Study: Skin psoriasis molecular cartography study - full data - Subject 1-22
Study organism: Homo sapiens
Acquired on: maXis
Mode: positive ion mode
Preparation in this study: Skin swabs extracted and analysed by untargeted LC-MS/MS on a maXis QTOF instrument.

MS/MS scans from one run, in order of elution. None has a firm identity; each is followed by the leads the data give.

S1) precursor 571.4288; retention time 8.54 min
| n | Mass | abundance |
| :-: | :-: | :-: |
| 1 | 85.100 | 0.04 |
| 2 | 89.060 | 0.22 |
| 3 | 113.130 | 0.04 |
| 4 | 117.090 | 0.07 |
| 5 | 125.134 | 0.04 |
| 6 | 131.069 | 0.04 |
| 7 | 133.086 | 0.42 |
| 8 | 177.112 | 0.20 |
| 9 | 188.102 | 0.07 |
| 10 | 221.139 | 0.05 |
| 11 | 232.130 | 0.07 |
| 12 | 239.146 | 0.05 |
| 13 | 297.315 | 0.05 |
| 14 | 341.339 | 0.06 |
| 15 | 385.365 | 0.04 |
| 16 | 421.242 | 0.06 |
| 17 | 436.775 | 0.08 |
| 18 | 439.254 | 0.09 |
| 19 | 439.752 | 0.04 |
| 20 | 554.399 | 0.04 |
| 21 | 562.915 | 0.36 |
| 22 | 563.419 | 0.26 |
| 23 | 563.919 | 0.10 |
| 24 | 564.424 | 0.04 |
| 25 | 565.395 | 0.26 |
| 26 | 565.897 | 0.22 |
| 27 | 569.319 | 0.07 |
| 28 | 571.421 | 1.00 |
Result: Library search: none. No formula scored well. Fragments with one fitting formula: 89.060 C4H9O2+, 85.100 C6H13+. Possible markers: 89.060 (polyethylene glycol unit).

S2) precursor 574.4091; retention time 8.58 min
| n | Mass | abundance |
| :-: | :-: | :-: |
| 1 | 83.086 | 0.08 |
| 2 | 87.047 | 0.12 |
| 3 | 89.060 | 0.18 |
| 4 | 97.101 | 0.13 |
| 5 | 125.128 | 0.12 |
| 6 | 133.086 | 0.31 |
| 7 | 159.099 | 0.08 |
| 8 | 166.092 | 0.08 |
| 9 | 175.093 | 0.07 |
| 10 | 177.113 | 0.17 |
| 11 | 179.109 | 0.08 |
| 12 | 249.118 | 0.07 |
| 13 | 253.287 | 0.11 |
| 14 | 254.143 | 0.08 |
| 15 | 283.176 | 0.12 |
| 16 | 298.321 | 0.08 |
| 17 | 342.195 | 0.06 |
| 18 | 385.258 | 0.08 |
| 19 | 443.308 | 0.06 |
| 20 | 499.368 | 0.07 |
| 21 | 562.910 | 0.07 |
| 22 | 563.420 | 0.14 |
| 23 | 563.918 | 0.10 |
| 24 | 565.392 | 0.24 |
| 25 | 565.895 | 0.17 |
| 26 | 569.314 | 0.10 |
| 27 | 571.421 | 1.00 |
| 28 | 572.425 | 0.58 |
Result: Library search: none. No formula scored well. Fragments with one fitting formula: 97.101 C7H13+, 89.060 C4H9O2+, 83.086 C6H11+. Possible markers: 89.060 (polyethylene glycol unit).

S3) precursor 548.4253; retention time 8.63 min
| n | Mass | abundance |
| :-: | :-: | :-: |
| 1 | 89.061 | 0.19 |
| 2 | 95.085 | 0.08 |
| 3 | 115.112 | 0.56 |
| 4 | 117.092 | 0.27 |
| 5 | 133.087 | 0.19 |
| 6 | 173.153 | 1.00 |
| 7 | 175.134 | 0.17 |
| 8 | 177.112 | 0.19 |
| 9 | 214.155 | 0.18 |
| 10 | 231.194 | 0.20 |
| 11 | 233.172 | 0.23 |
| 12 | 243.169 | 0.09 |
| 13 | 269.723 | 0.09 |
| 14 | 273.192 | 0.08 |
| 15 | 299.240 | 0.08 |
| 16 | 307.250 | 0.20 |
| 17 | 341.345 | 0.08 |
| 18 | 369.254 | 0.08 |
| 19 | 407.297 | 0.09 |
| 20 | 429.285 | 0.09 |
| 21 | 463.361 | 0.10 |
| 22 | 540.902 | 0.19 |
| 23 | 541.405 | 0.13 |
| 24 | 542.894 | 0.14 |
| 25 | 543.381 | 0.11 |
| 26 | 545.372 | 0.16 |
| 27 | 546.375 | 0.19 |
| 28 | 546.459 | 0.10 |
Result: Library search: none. No formula scored well. Fragments with one fitting formula: 115.112 C7H15O+, 95.085 C7H11+, 89.061 C4H9O2+. Possible markers: 89.061 (polyethylene glycol unit).
